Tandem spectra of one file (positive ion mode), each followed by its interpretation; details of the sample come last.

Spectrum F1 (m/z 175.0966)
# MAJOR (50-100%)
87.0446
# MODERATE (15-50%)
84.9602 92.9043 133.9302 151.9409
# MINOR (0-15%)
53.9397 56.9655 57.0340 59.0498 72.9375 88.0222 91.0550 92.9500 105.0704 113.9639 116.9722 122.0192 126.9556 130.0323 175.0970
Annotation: Ion formula probably C8H15O4+. Much of the strong signal is not assigned to this ion. RT = 266 s

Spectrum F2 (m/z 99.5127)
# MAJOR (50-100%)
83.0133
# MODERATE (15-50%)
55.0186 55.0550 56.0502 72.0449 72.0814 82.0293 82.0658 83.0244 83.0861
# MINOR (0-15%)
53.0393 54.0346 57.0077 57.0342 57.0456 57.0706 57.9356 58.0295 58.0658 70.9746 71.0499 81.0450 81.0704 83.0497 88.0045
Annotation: No formula scored well. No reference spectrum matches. RT = 268 s

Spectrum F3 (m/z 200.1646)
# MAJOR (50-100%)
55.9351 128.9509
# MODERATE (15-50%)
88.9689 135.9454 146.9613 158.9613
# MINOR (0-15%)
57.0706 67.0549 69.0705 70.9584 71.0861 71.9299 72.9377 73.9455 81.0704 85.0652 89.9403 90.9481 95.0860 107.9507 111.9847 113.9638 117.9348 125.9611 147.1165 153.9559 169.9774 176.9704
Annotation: Ion formula probably C11H22NO2+. The call may need more than this one scan. Much of the strong signal is not assigned to this ion. RT = 267 s

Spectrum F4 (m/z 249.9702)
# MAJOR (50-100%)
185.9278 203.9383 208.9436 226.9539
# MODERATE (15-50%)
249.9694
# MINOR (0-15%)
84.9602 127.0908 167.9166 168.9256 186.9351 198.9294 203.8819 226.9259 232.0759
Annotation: Likely inorganic or metal-containing ion. (p = 0.80). RT = 265 s

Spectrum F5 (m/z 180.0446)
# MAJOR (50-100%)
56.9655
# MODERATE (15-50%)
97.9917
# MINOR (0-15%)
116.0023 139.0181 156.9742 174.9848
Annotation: Likely calcium adduct ion: CaC6H10N3O+. (p = 0.59). RT = 265 s

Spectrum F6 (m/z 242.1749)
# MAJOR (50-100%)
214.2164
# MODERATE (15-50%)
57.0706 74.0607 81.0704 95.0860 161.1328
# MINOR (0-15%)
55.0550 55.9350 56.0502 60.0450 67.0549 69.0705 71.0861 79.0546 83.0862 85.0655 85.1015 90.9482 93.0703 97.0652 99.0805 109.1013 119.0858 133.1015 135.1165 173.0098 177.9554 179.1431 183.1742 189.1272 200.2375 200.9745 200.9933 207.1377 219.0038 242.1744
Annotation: Ion formula probably C13H24NO3+. The call may need more than this one scan. (p = 0.54). RT = 268 s.
Annotated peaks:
  55.0550 C4H7+
  56.0502 C3H6N+
  57.0706 C4H9+
  60.0450 C2H6NO+
  67.0549 C5H7+
  69.0705 C5H9+
  71.0861 C5H11+
  74.0607 C3H8NO+
  81.0704 C6H9+
  83.0862 C6H11+
  93.0703 C7H9+
  95.0860 C7H11+
  97.0652 C6H9O+
  109.1013 C8H13+
  119.0858 C9H11+
  133.1015 C10H13+
  161.1328 C12H17+
  179.1431 C12H19O+
  183.1742 C12H23O+
  189.1272 C13H17O+
  207.1377 C13H19O2+
  242.1744 C13H24NO3+ (precursor)

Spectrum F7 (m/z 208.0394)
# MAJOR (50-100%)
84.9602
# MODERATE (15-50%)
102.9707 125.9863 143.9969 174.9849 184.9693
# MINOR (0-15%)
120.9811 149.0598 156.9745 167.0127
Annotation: Likely calcium adduct ion: CaC7H10N3O2+. (p = 0.66). RT = 268 s

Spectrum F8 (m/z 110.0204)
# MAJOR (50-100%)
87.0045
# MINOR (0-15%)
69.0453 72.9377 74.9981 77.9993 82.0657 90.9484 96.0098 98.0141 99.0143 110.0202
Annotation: Likely magnesium adduct ion: MgC2H4N3O+. This scan alone may not settle the call. (p = 0.90). RT = 267 s

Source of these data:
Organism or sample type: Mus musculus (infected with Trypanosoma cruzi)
MS platform: Q Exactive
Run details: health: acute Chagas disease; extract: methanol (100%); method: polar C18, positive mode, Q Exactive; treatment: carnitine; latitude and longitude as deposited: 35.19 N, 97.44 W; material: blood plasma
Title: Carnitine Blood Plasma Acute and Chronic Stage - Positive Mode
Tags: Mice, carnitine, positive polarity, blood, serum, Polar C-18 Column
